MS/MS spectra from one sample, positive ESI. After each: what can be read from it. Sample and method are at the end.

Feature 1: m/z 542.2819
above 30% of base peak | 86.0979 / 163.0400 / 177.0561 [C10H9O3+] / 195.0871 [C7H15O6+] / 337.1048 [C15H17N2O7+] / 366.2426 / 384.2545 [C22H32N4O2+•] / 540.2403
5-30% | 313.1786 [C18H23N3O2+•] / 540.1876
Result: C24H40N5O9+; most likely C24H39N5O9 as [M+H]+. No structure assigned. This scan alone may not settle the call. Confidence 0.81. RT 3.9 min.

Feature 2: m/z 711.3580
above 30% of base peak | 247.1180 [C11H19O6+]
5-30% | 85.0660 [C5H9O+] / 127.0397 [C6H7O3+] / 145.0497 [C6H9O4+] / 211.0985 / 229.1076 [C11H17O5+] / 248.1209 / 285.1849 [C19H25O2+]
below 5% | 169.0855 [C9H13O3+]
Result: Tentative composition C36H55O14+. Confidence 0.56. RT 4.6 min.

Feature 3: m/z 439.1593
above 30% of base peak | 163.0395
5-30% | 135.0437 [C8H7O2+] / 145.0283 [C9H5O2+] / 164.0423
Result: C21H27O10+; most likely C21H26O10 as [M+H]+. No structure assigned. Confidence 0.78. RT 4.6 min.

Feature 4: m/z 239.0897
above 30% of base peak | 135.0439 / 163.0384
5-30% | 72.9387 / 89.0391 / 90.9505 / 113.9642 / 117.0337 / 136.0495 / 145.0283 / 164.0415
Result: Small ions: 89.0391 C7H5+. No confident formula. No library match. RT 3.5 min.

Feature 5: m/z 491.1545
above 30% of base peak | 137.0233 [C7H5O3+] / 137.0603 [C8H9O2+] / 161.0602 [C10H9O2+] / 163.0404 / 189.0548 [C11H9O3+] / 257.0817 [C15H13O4+]
5-30% | 239.0688 / 297.0761 [C17H13O5+ (loss of C7H14O6)] / 299.0918 [C17H15O5+ (loss of C7H12O6)] / 300.0898
Result: Tentative composition C24H27O11+. This scan alone may not settle the call. Confidence 0.88. RT 3.7 min.

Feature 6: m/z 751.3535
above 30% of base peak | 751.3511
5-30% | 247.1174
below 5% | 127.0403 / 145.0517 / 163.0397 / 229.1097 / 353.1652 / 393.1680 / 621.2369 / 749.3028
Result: Tentative composition C36H56NaO15+. This scan alone may not settle the call. RT 4.6 min.

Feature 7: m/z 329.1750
above 30% of base peak | 329.1750 [precursor]
5-30% | 123.0445 [C7H7O2+] / 137.0606 [C8H9O2+ (loss of C12H16O2)] / 147.0451 [C9H7O2+ (loss of C11H18O2)] / 161.0612 / 213.0939 / 249.1287 [C18H17O+ (loss of C2H8O3)] / 251.1085 / 267.1377 [C18H19O2+ (loss of C2H6O2)] / 293.1544 [C20H21O2+ (loss of 2 H2O)]
Result: C20H25O4+; most likely C20H24O4 as [M+H]+. No structure assigned. Confidence 0.80. RT 4.4 min.

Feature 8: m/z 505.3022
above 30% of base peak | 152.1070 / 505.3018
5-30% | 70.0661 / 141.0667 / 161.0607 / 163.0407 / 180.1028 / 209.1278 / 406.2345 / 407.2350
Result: Small ions: 141.0667 C6H9N2O2+. No confident formula. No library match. RT 4.1 min.

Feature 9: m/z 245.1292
above 30% of base peak | 120.0817 [C8H10N+ (loss of C6H7NO2)] / 154.0748 [C7H10N2O2+•] / 159.0924 [C10H11N2+ (loss of C4H6O2)]
5-30% | 70.0656 [C4H8N+ (loss of C10H9NO2)] / 98.0602 [C5H8NO+ (loss of C9H9NO)] / 130.0667 / 132.0797 / 146.0604 [C9H8NO+ (loss of C5H9NO)] / 172.1158 / 188.0712 [C11H10NO2+ (loss of C3H7N)]
Result: [M+H]+ of C14H16N2O2; probably cyclo(L-Phe-D-Pro), O=C1NC(Cc2ccccc2)C(=O)N2CCCC12 or a near isomer. Likely class: Carboxylic acids and derivatives. Confidence 0.85. RT 3.7 min.
Ranked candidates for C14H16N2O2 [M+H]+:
  cyclo(L-Phe-D-Pro), O=C1NC(Cc2ccccc2)C(=O)N2CCCC12 (0.85)
  3-benzyl-6-propan-2-ylidenepiperazine-2,5-dione, CC(C)=C1NC(=O)C(Cc2ccccc2)NC1=O (0.03)
  other (0.12)

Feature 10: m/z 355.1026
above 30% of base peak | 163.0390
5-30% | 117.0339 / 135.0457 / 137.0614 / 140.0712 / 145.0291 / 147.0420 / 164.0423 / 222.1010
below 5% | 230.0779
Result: Small ions: 140.0712 C7H10NO2+. No confident formula. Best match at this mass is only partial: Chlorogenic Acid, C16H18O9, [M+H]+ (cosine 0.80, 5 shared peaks). RT 3.1 min.

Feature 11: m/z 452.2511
above 30% of base peak | 110.0721
5-30% | 111.0756 / 163.0380 / 198.1480 / 227.1141 [C8H19O7+] / 228.1077 [C7H18NO7+] / 335.2101 / 363.2016 [C17H31O8+ (loss of C3H7NO2)] / 450.1844 / 452.2491 [precursor]
Result: Tentative composition C20H38NO10+. The call may need more than this one scan. Confidence 0.63. RT 4.5 min.

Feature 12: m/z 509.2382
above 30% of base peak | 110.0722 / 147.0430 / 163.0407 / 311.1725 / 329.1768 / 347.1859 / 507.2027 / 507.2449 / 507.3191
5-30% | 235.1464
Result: Neutral losses: C6H10O5 to 347.1859. No confident formula. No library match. RT 4.5 min.

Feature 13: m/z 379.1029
above 30% of base peak | 163.0402
5-30% | 135.0458 / 139.0374 / 145.0297 [C9H5O2+] / 164.0418 / 199.0583
Result: Composition C18H19O9+; not identified further. This scan alone may not settle the call. Confidence 0.97. RT 3.2 min.
Ranked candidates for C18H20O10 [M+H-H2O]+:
  CC(=O)OC1C(O)CC(O)(C(=O)O)CC1OC(=O)C=Cc1ccc(O)c(O)c1 (0.12)
  CC(=O)OC1CC(O)(C(=O)O)CC(OC(=O)C=Cc2ccc(O)c(O)c2)C1O (0.10)
  other (0.78)

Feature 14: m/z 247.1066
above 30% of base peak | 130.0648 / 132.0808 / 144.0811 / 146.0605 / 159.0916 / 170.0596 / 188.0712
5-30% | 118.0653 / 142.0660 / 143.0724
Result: Small ions: 159.0916 C10H11N2+, 144.0811 C10H10N+, 132.0808 C9H10N+, 130.0648 C9H8N+, 118.0653 C8H8N+. No confident formula. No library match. RT 3.6 min.

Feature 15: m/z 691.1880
above 30% of base peak | 163.0403 / 283.0605 [C16H11O5+] / 325.0718 [C18H13O6+]
5-30% | 137.0245 [C7H5O3+] / 177.0535 / 255.0643 / 284.0636 / 295.0623 / 301.0710 [C16H13O6+] / 499.1263 [C25H23O11+ (loss of C7H12O6)]
Result: Tentative composition C32H35O17+. Confidence 0.80. RT 3.2 min.

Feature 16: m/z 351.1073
above 30% of base peak | 145.0282 [C9H5O2+] / 177.0550 [C10H9O3+ (loss of C7H10O5)]
5-30% | 117.0341 [C8H5O+] / 146.0330 / 149.0608 [C9H9O2+] / 178.0576
Result: Composition C17H19O8+; not identified further. Likely class: Cinnamic acids and derivatives. Confidence 1.00. RT 3.9 min.
Ranked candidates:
  3-O-Feruloylquinic acid, COc1cc(C=CC(=O)OC2CC(O)(C(=O)O)CC(O)C2O)ccc1O as [M+H-H2O]+ (0.30)
  3-Feruloyl-1,5-quinolactone, COc1cc(C=CC(=O)OC2CC3(O)CC(OC3=O)C2O)ccc1O as [M+H]+ (0.10)
  4-Feruloyl-1,5-quinolactone, COc1cc(C=CC(=O)OC2C(O)CC3(O)CC2OC3=O)ccc1O as [M+H]+ (0.08)
  4-Feruloylquinic acid, COc1cc(C=CC(=O)OC2C(O)CC(O)(C(=O)O)CC2O)ccc1O as [M+H-H2O]+ (0.07)
  COc1cc(C=CC(=O)OC2CC(C(=O)O)=CC(O)C2O)ccc1O as [M+H]+ (0.04)
  other (0.41)

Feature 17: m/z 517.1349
above 30% of base peak | 163.0388 / 265.0503 [C16H9O4+] / 283.0607 [C16H11O5+]
5-30% | 137.0238 [C7H5O3+] / 164.0405 / 237.0541 / 241.0500 [C14H9O4+] / 255.0667 [C15H11O4+] / 284.0633 / 325.0715 [C18H13O6+ (loss of C7H12O6)]
Result: Tentatively Isochlorogenic acid A, O=C(C=Cc1ccc(O)c(O)c1)OC1CC(O)(C(=O)O)CC(OC(=O)C=Cc2ccc(O)c(O)c2)C1O or a related isomer (C25H24O12, [M+H]+). Confidence 0.67. RT 3.6 min.
Ranked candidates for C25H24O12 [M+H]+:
  O=C(C=Cc1ccc2c(c1)OC(=O)CC(c1ccc(O)c(O)c1)O2)OC1CC(O)(C(=O)O)CC(O)C1O (in silico) (0.08)
  Cynarin, O=C(C=Cc1ccc(O)c(O)c1)OC1CC(OC(=O)C=Cc2ccc(O)c(O)c2)(C(=O)O)CC(O)C1O (0.07)
  3,4-di-O-caffeoylquinic acid, O=C(C=Cc1ccc(O)c(O)c1)OC1CC(O)(C(=O)O)CC(O)C1OC(=O)C=Cc1ccc(O)c(O)c1 (0.06)
  Isochlorogenic acid A, O=C(C=Cc1ccc(O)c(O)c1)OC1CC(O)(C(=O)O)CC(OC(=O)C=Cc2ccc(O)c(O)c2)C1O (0.05)
  other (0.74)

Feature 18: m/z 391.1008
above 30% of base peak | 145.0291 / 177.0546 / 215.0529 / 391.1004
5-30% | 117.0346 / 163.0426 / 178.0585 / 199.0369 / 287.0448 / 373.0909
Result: Neutral losses: H2O to 373.0909. No confident formula. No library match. RT 3.4 min.

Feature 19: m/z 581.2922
above 30% of base peak | 183.1142 [C9H15N2O2+] / 197.1292 [C10H17N2O2+] / 225.1232 [C11H17N2O3+] / 407.2289 / 452.2529 [C21H34N5O6+ (loss of C5H7NO3)]
5-30% | 163.0397 / 211.1078 [C10H15N2O3+] / 228.1342 [C10H18N3O3+] / 296.1968 [C15H26N3O3+] / 536.2680
Result: Tentative composition C26H41N6O9+. Confidence 0.69. RT 4.1 min.

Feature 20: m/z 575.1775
above 30% of base peak | 163.0399
5-30% | 135.0445 [C8H7O2+] / 136.0453 / 145.0300 / 164.0435 / 221.0799 / 255.0649 [C15H11O4+] / 572.2137 / 572.2715 / 573.2296
Result: C28H31O13+; most likely C28H30O13 as [M+H]+. No structure assigned. This scan alone may not settle the call. Confidence 0.87. RT 4.2 min.

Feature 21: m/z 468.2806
above 30% of base peak | 172.1090 [C7H14N3O2+]
5-30% | 70.0671 / 86.0994 / 127.0859 / 155.0823 [C7H11N2O2+] / 163.0387 / 173.1107 / 211.1446 [C11H19N2O2+] / 466.1856
below 5% | 422.2014
Result: Tentative composition C22H38N5O6+. Confidence 0.67. RT 4.5 min.

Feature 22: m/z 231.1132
above 30% of base peak | 215.0820 [C12H11N2O2+ (loss of CH4)] / 216.0889 / 231.1133 [precursor]
5-30% | 121.0758 [C7H9N2+ (loss of C6H6O2)] / 199.0868 [C12H11N2O+ (loss of CH4O)]
Result: C13H15N2O2+; most likely C13H14N2O2 as [M+H]+. No structure assigned. Confidence 0.85. RT 4.0 min.
Ranked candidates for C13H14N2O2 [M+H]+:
  2-methoxy-4-[(E)-2-(5-methyl-1H-pyrazol-3-yl)ethenyl]phenol, COc1cc(C=Cc2cc(C)[nH]n2)ccc1O (0.08)
  3-methoxy-4-[(E)-2-(5-methyl-1H-pyrazol-3-yl)ethenyl]phenol, COc1cc(O)ccc1C=Cc1cc(C)[nH]n1 (0.05)
  2-methoxy-5-[2-(5-methyl-1H-pyrazol-3-yl)ethenyl]phenol, COc1ccc(C=Cc2cc(C)[nH]n2)cc1O (0.04)
  other (0.83)

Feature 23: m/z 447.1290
above 30% of base peak | 255.0651 [C15H11O4+ (loss of C7H12O6)]
5-30% | 163.0389 / 229.0836 / 256.0677 / 271.0595 / 272.0919 / 273.0783 / 282.1117 / 444.1985 / 445.1657
Result: Tentative composition C22H23O10+. This scan alone may not settle the call. Confidence 0.71. RT 4.0 min.

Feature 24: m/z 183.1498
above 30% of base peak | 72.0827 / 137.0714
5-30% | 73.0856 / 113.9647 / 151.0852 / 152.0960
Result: Composition C10H19N2O+; not identified further. This scan alone may not settle the call. Some main peaks are unassigned, so the spectrum may be mixed. RT 4.1 min.

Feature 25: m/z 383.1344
above 30% of base peak | 145.0284 [C9H5O2+] / 163.0404 / 177.0552 [C10H9O3+]
5-30% | 117.0338 [C8H5O+] / 146.0316 / 149.0589 / 167.0743 / 178.0590 / 189.0879 / 380.1489
Result: C18H23O9+; most likely C18H22O9 as [M+H]+. No structure assigned. This scan alone may not settle the call. Confidence 0.88. RT 3.8 min.
Ranked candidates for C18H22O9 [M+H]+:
  Ethyl chlorogenate, CCOC(=O)C1(O)CC(O)C(O)C(OC(=O)C=Cc2ccc(O)c(O)c2)C1 (0.36)
  Ethyl 4-O-caffeoylquinate, CCOC(=O)C1(O)CC(O)C(OC(=O)C=Cc2ccc(O)c(O)c2)C(O)C1 (0.05)
  COC(=O)C1(O)CC(O)C(OC(=O)C=Cc2ccc(O)c(OC)c2)C(O)C1 (0.03)
  other (0.56)

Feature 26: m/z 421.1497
above 30% of base peak | 163.0392
5-30% | 108.0461 / 135.0442 [C8H7O2+] / 145.0267 / 163.0769 / 164.0417 / 195.0874 [C7H15O6+] / 229.0448 / 241.1028 [C19H13+ (loss of C2H12O9)] / 418.1927
Result: Tentative composition C21H25O9+. Another ion of the same compound would help confirm this. Confidence 0.63. RT 4.3 min.

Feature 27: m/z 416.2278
above 30% of base peak | 202.1080 [C9H16NO4+]
5-30% | 123.1176 [C9H15+] / 145.0336 / 145.0504 [C6H9O4+] / 159.0657 [C7H11O4+] / 163.0401 / 203.1101 / 216.1231 [C10H18NO4+] / 223.1070 / 416.2249 [precursor]
Result: C20H34NO8+; most likely C20H33NO8 as [M+H]+. No structure assigned. This scan alone may not settle the call. Confidence 0.87. RT 3.4 min.

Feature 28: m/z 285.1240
above 30% of base peak | 195.0923 [C13H11N2+ (loss of C3H6O3)] / 285.1252 [precursor]
5-30% | 196.0958 / 206.0793 / 207.0907 / 208.1000 / 225.1027 [C14H13N2O+ (loss of C2H4O2)] / 229.0978 [C13H13N2O2+ (loss of C3H4O)] / 230.1074 / 267.1115
Result: C16H17N2O3+; most likely C16H16N2O3 as [M+H]+. No structure assigned. Confidence 0.79. RT 3.5 min.

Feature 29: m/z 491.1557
above 30% of base peak | 189.0551 [C11H9O3+]
5-30% | 133.0650 [C9H9O+] / 137.0243 [C7H5O3+] / 137.0601 [C8H9O2+] / 161.0613 / 163.0404 / 190.0592 / 299.0923 [C17H15O5+ (loss of C7H12O6)]
below 5% | 138.0631 / 207.0683
Result: Tentative composition C24H27O11+. Confidence 0.58. RT 4.0 min.

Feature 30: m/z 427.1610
above 30% of base peak | 145.0286 [C9H5O2+] / 177.0548 [C10H9O3+]
5-30% | 117.0333 [C8H5O+] / 149.0609 [C9H9O2+] / 163.0393 / 178.0593 / 235.0952
below 5% | 135.0435 [C8H7O2+] / 146.0318
Result: C20H27O10+; most likely C20H26O10 as [M+H]+. No structure assigned. Confidence 0.85. RT 3.6 min.
Ranked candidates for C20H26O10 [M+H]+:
  COc1cc(C=CC(=O)OC2CC(O)(C(=O)OCCCO)CC(O)C2O)ccc1O (in silico) (0.16)
  COc1cc(C=CC(=O)OC2C(O)CC(O)(C(=O)OCCCO)CC2O)ccc1O (in silico) (0.03)
  other (0.81)

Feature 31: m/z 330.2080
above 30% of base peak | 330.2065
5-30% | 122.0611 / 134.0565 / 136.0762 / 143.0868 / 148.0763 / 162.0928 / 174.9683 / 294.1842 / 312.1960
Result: Small ions: 136.0762 C8H10NO+. No confident formula. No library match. RT 4.3 min.

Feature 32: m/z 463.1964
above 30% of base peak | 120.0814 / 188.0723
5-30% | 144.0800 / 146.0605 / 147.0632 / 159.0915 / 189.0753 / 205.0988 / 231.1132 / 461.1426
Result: Small ions: 159.0915 C10H11N2+, 120.0814 C8H10N+. No confident formula. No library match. RT 4.5 min.

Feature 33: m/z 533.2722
above 30% of base peak | 136.0762 [C8H10NO+] / 163.0394 / 195.0869 [C7H15O6+]
5-30% | 129.0653 [C5H9N2O2+] / 177.0546 [C10H9O3+] / 212.1037 [C9H14N3O3+] / 240.0990 [C10H14N3O4+] / 297.0790 / 403.1624 [C19H23N4O6+ (loss of C6H14N2O)] / 531.2039
Result: Tentative composition C25H37N6O7+. Confidence 0.66. RT 3.3 min.

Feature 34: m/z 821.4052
above 30% of base peak | 155.0939 [C6H11N4O+] / 368.1565 / 481.2378 / 821.4073 [precursor]
5-30% | 110.0715 [C5H8N3+] / 156.0780 [C6H10N3O2+] / 163.0399 / 341.1718 / 342.1560 / 804.3834 [C38H50N11O9+ (loss of NH3)]
Result: Tentative composition C38H53N12O9+. Confidence 0.58. RT 3.7 min.

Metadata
Source given for the study: food metagenome
Acquired on: maXis
Sample metadata: method: C18 reversed-phase UHPLC, maXis Impact, positive mode; material: coffee; extract: ethanol
Study: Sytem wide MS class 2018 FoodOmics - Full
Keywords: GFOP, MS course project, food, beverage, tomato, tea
